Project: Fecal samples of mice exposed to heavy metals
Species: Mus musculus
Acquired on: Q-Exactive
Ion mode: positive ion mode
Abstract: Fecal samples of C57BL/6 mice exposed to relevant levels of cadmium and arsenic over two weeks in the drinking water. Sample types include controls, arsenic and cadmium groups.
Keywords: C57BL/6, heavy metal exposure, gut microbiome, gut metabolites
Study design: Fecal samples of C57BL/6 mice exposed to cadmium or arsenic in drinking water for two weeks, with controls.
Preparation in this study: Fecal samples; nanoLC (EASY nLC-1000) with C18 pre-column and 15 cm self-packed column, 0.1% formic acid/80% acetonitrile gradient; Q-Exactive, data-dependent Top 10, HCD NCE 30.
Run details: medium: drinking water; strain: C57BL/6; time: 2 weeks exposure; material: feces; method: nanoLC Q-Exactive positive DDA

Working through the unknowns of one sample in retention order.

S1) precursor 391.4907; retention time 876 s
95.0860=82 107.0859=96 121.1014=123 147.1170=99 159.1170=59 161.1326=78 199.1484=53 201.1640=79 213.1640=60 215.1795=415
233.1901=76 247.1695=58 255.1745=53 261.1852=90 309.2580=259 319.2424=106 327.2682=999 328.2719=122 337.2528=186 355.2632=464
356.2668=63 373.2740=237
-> Low-mass fragments fit 161.1326 C12H17+, 159.1170 C12H15+, 147.1170 C11H15+, 121.1014 C9H13+, 107.0859 C8H11+, 95.0860 C7H11+.

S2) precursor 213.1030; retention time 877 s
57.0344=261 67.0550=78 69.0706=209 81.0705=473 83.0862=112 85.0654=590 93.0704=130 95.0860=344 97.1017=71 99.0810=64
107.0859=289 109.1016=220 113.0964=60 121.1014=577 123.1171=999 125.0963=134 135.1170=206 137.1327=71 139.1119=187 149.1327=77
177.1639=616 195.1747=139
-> Low-mass fragments fit 149.1327 C11H17+, 137.1327 C10H17+, 135.1170 C10H15+, 123.1171 C9H15+, 121.1014 C9H13+, 109.1016 C8H13+, 107.0859 C8H11+, 99.0810 C6H11O+, 97.1017 C7H13+, 95.0860 C7H11+, 93.0704 C7H9+, 85.0654 C5H9O+, 83.0862 C6H11+, 81.0705 C6H9+, 69.0706 C5H9+, 67.0550 C5H7+, 57.0344 C3H5O+.

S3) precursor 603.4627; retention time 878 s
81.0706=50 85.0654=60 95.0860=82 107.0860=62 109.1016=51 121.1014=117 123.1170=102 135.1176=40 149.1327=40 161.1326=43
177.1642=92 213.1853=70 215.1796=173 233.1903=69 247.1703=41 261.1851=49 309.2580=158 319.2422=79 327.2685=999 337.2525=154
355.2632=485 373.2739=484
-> Best ion formula, uncertain: C37H63O6+. (p = 0.59).
Annotated peaks: 81.0706: C6H9+; 85.0654: C5H9O+; 95.0860: C7H11+; 107.0860: C8H11+; 109.1016: C8H13+; 121.1014: C9H13+; 123.1170: C9H15+; 135.1176: C10H15+; 149.1327: C11H17+; 161.1326: C12H17+; 177.1642: C13H21+; 213.1853: C13H25O2+; 215.1796: C16H23+; 233.1903: C16H25O+; 247.1703: C16H23O2+; 261.1851: C17H25O2+; 309.2580: C23H33+; 319.2422: C24H31+; 327.2685: C23H35O+; 355.2632: C24H35O2+; 373.2739: C24H37O3+

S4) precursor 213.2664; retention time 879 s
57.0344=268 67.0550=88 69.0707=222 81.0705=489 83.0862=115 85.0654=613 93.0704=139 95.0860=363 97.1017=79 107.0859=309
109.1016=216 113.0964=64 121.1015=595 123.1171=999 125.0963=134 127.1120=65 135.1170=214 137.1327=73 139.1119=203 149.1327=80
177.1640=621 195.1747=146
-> Unknown.

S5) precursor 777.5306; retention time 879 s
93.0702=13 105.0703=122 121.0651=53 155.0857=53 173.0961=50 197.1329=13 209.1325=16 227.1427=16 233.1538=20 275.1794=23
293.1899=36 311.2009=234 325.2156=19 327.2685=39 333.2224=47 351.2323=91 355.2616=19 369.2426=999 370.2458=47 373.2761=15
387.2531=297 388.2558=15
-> Best ion formula, uncertain: C48H73O8+. Likely class: Steroids and steroid derivatives. (p = 0.75).
Annotated peaks: 105.0703: C8H9+; 121.0651: C8H9O+; 155.0857: C12H11+; 173.0961: C12H13O+; 311.2009: C21H27O2+; 333.2224: C24H29O+; 351.2323: C24H31O2+; 369.2426: C24H33O3+; 387.2531: C24H35O4+

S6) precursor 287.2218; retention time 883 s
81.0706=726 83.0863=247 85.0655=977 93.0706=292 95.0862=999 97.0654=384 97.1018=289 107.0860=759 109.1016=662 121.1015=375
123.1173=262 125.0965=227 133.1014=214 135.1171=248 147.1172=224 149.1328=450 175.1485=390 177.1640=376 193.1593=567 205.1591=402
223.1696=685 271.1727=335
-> Best ion formula, uncertain: C16H31O4+. (p = 0.88).
Annotated peaks: 81.0706: C6H9+; 83.0863: C6H11+; 85.0655: C5H9O+; 93.0706: C7H9+; 95.0862: C7H11+; 97.0654: C6H9O+; 97.1018: C7H13+; 107.0860: C8H11+; 109.1016: C8H13+; 121.1015: C9H13+; 123.1173: C9H15+; 125.0965: C8H13O+; 133.1014: C10H13+; 135.1171: C10H15+; 147.1172: C11H15+; 149.1328: C11H17+; 175.1485: C13H19+; 177.1640: C13H21+; 193.1593: C13H21O+; 205.1591: C14H21O+; 223.1696: C14H23O2+

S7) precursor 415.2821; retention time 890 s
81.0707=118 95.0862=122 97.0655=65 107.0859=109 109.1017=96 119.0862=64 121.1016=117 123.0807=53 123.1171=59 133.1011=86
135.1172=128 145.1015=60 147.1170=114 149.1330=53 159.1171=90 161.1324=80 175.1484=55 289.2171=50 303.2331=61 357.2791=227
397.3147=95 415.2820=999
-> Low-mass fragments fit 161.1324 C12H17+, 159.1171 C12H15+, 149.1330 C11H17+, 147.1170 C11H15+, 145.1015 C11H13+, 135.1172 C10H15+, 133.1011 C10H13+, 123.1171 C9H15+, 121.1016 C9H13+, 119.0862 C9H11+, 109.1017 C8H13+, 107.0859 C8H11+, 97.0655 C6H9O+, 95.0862 C7H11+, 81.0707 C6H9+.

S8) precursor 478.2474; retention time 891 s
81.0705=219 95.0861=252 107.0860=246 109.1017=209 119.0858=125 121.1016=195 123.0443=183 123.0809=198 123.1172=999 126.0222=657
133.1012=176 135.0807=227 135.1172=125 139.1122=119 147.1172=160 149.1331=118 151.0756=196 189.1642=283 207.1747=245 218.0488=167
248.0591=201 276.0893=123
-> Best ion formula, uncertain: C22H40NO8S+. (p = 0.78).
Annotated peaks: 81.0705: C6H9+; 95.0861: C7H11+; 107.0860: C8H11+; 109.1017: C8H13+; 119.0858: C9H11+; 121.1016: C9H13+; 123.0443: C7H7O2+; 123.0809: C8H11O+; 123.1172: C9H15+; 126.0222: C2H8NO3S+; 133.1012: C10H13+; 135.0807: C9H11O+; 135.1172: C10H15+; 139.1122: C9H15O+; 147.1172: C11H15+; 149.1331: C11H17+; 151.0756: C9H11O2+; 189.1642: C14H21+; 207.1747: C14H23O+; 218.0488: C8H12NO4S+; 248.0591: C9H14NO5S+
